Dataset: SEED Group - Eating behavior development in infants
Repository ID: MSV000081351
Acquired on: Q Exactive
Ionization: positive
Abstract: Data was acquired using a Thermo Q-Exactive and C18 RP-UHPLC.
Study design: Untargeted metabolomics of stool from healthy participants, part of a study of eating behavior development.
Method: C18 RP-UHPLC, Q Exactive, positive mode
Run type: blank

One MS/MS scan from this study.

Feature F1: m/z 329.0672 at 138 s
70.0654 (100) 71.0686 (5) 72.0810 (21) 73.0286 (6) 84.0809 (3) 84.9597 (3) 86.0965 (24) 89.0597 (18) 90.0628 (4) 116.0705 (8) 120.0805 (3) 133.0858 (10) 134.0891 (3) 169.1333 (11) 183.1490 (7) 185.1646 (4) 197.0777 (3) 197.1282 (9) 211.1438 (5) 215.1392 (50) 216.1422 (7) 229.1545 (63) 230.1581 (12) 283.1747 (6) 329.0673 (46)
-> The ion is C13H14N4NaO3S+. Another ion of the same compound would help confirm this.
